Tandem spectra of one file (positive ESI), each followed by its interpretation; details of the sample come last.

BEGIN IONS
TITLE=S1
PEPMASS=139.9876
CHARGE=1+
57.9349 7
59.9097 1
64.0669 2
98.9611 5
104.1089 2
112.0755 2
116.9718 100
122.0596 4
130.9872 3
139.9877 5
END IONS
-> Reads as inorganic or metal-containing ion. (p = 0.80). tR 153 s.

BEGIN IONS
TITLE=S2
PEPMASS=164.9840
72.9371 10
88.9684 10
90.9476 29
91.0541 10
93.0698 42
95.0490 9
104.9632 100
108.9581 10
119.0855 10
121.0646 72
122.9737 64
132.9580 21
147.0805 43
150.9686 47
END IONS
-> Reads as iron adduct ion (FeC3H9O4+). (p = 0.97). tR 161 s.

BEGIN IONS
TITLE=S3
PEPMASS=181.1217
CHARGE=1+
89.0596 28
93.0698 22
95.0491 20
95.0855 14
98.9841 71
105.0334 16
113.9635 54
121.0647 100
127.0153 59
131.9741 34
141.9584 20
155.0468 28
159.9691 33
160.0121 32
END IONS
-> Best ion formula, uncertain: C11H17O2+. Some main peaks are unassigned, so the spectrum may be mixed. tR 166 s.

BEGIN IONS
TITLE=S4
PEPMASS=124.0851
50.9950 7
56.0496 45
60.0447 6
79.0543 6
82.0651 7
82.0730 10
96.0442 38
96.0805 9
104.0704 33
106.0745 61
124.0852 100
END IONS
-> Neutral losses: H2O to 106.0745. Low-mass fragments fit 96.0805 C6H10N+, 82.0651 C5H8N+, 79.0543 C6H7+, 56.0496 C3H6N+. No formula scored well. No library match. tR 167 s.

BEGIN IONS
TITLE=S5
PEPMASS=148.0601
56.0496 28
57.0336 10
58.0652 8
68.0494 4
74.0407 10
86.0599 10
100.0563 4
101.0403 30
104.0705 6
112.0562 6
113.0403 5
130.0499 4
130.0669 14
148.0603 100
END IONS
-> Neutral losses: H2O to 130.0499, CO2 to 104.0705. Likely formula C5H9NO4 ([M+H]+, ion C5H10NO4+). (p = 0.88). tR 172 s.

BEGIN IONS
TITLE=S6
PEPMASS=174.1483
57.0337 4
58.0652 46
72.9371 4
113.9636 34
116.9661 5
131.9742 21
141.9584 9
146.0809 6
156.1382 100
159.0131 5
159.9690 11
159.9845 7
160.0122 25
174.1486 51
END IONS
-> Neutral losses: H2O to 156.1382. Likely formula C9H19NO2 ([M+H]+, ion C9H20NO2+). (p = 0.84). tR 173 s.

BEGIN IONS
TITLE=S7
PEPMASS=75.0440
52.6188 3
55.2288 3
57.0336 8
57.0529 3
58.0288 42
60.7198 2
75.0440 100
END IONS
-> Neutral losses: H2O to 57.0336. Likely formula C3H6O2 ([M+H]+, ion C3H7O2+). tR 182 s.

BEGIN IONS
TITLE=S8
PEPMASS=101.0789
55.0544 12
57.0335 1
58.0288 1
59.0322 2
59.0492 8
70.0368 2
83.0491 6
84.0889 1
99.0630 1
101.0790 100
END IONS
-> Neutral losses: CH5N to 70.0368, C3H6 to 59.0322. No formula scored well. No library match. tR 183 s.

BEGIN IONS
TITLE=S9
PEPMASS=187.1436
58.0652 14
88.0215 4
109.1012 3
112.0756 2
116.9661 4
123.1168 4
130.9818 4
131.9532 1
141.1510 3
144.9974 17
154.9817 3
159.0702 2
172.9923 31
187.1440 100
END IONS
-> Best ion formula, uncertain: C9H19N2O2+. This spectrum alone may not be enough to confirm it. tR 209 s.

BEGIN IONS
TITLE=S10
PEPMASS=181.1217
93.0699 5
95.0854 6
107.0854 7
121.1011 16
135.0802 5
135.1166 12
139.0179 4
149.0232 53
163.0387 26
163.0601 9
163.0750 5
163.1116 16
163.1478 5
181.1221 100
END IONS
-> Neutral losses: H2O to 163.1116, CH2O2 to 135.1166, C2H4O2 to 121.1011. Ion formula C11H17O2+; adduct and structure open. tR 217 s.

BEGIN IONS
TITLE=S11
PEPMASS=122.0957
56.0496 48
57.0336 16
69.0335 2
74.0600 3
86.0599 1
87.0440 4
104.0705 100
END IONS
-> Ion formula C8H12N+; adduct and structure open. tR 218 s.

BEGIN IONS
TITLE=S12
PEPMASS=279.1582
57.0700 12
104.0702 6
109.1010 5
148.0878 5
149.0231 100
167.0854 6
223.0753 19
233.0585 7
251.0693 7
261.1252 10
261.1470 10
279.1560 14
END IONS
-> Neutral losses: H2O to 261.1470. [M+H]+ of C16H22O4; a weak lead is Dibutyl phthalate, CCCCOC(=O)c1ccccc1C(=O)OCCCC or something close to it. Likely class: Benzene and substituted derivatives. (p = 0.53). tR 228 s.
Chance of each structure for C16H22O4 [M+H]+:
Dibutyl phthalate, CCCCOC(=O)c1ccccc1C(=O)OCCCC: 0.53
Diisobutyl phthalate, CC(C)COC(=O)c1ccccc1C(=O)OCC(C)C: 0.09
MEHP, CCCCC(CC)COC(=O)c1ccccc1C(=O)O: 0.04
not listed: 0.34

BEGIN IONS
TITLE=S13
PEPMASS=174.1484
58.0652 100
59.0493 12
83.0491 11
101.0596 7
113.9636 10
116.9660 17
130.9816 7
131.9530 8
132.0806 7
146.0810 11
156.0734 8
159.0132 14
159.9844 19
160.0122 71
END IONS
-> Best ion formula, uncertain: C9H20NO2+. tR 231 s.

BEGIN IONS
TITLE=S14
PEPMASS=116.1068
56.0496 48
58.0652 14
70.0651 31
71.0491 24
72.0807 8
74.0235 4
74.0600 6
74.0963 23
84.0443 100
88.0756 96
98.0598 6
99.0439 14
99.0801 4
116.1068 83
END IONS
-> Neutral losses: C2H4 to 88.0756, C2H2O to 74.0963, C2H7N to 71.0491, C2H6O to 70.0651. Ion formula C6H14NO+; adduct and structure open. (p = 1.00). tR 254 s.

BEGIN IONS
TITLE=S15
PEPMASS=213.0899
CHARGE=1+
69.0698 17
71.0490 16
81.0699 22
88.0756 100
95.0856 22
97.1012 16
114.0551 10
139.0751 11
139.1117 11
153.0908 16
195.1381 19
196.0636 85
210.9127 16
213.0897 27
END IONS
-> Neutral losses: NH3 to 196.0636. Low-mass fragments fit 95.0856 C7H11+, 88.0756 C4H10NO+, 81.0699 C6H9+, 69.0698 C5H9+. Tentative formulas, best first: C6H17N2O4S+, score 0.26. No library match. tR 255 s.

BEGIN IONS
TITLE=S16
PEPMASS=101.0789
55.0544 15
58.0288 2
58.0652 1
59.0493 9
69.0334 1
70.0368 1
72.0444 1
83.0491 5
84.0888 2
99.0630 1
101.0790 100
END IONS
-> No formula scored well. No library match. tR 292 s.

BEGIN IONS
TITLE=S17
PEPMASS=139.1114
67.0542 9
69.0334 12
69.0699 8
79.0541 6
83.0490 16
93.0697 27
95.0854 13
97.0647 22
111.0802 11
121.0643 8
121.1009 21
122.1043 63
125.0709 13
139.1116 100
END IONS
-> Neutral losses: H2O to 121.1009, C3H6 to 97.0647, C2H6O to 93.0697, C4H8 to 83.0490. Ion formula C9H15O+; adduct and structure open. (p = 0.99). tR 308 s.

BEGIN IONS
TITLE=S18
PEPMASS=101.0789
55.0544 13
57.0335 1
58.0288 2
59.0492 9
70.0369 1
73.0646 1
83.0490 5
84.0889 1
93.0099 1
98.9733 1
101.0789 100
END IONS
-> Neutral losses: CH5N to 70.0369. No formula scored well. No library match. tR 319 s.

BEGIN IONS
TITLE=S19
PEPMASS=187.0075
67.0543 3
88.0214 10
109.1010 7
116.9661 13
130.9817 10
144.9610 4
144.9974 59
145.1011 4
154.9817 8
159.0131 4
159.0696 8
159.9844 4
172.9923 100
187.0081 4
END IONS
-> Neutral losses: C2H2O to 144.9974. No formula scored well. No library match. tR 341 s.

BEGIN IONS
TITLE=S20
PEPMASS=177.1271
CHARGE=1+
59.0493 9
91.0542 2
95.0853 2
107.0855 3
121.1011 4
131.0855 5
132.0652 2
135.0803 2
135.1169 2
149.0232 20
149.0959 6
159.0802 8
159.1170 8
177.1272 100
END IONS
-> Neutral losses: H2O to 159.1170, C2H4 to 149.0959, C2H2O to 135.1169, C2H6O to 131.0855. Ion formula C12H17O+; adduct and structure open. (p = 1.00). tR 343 s.

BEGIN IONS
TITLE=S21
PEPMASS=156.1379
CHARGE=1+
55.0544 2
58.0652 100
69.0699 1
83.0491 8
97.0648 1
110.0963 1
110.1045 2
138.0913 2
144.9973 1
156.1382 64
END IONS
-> [M+H]+ of C9H17NO; a weak lead is Triacetonamine, CC1(C)CC(=O)CC(C)(C)N1 or something close to it. (p = 0.67). tR 362 s.
Chance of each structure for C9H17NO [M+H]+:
Triacetonamine, CC1(C)CC(=O)CC(C)(C)N1: 0.43
not listed: 0.57

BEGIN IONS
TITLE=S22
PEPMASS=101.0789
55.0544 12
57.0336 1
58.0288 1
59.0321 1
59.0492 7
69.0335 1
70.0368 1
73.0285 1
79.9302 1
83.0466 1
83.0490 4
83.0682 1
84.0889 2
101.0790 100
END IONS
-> No formula scored well. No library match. tR 385 s.

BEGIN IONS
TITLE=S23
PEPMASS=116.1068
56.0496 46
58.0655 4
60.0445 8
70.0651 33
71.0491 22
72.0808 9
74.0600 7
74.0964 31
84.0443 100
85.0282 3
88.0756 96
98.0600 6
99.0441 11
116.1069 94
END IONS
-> Neutral losses: C2H4 to 88.0756, C2H2O to 74.0964, C2H7N to 71.0491, C2H6O to 70.0651. Ion formula C6H14NO+; adduct and structure open. (p = 1.00). tR 386 s.

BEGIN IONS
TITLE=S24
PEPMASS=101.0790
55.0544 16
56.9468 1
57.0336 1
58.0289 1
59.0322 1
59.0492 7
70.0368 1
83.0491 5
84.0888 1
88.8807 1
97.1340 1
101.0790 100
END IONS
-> No formula scored well. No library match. tR 438 s.

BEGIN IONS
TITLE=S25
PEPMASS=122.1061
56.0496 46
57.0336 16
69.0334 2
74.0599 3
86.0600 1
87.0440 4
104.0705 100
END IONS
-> No formula scored well. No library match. tR 440 s.

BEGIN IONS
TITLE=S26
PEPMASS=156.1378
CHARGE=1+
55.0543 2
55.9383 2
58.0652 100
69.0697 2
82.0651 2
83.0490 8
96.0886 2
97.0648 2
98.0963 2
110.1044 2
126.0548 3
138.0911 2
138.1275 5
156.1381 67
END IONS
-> [M+H]+ of C9H17NO; a weak lead is Triacetonamine, CC1(C)CC(=O)CC(C)(C)N1 or something close to it. (p = 0.66). tR 441 s.
Chance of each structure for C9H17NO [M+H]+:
Triacetonamine, CC1(C)CC(=O)CC(C)(C)N1: 0.42
not listed: 0.58

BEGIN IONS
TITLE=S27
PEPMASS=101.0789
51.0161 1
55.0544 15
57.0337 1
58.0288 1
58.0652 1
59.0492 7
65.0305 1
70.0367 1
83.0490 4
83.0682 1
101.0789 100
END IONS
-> No formula scored well. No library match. tR 462 s.

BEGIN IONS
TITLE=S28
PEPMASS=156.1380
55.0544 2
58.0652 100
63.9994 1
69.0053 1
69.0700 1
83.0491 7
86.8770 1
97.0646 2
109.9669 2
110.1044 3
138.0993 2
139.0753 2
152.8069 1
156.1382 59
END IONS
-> [M+H]+ of C9H17NO; a weak lead is Triacetonamine, CC1(C)CC(=O)CC(C)(C)N1 or something close to it. (p = 0.67). tR 471 s.
Chance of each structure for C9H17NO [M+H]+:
Triacetonamine, CC1(C)CC(=O)CC(C)(C)N1: 0.42
not listed: 0.58

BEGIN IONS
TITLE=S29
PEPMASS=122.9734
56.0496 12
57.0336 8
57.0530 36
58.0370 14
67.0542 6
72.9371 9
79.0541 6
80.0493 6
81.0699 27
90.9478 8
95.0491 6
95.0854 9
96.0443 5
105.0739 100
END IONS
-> No formula scored well. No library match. tR 489 s.

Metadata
MS platform: Q Exactive HF
Preparation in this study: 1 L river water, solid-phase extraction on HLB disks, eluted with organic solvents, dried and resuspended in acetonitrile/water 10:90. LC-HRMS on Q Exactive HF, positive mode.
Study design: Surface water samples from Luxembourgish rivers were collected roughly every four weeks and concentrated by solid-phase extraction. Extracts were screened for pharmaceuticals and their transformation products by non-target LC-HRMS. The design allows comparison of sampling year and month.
Material: river surface water
Setting: river, Luxembourg monitoring
Method: LC-HRMS Q Exactive HF, positive mode
Extract: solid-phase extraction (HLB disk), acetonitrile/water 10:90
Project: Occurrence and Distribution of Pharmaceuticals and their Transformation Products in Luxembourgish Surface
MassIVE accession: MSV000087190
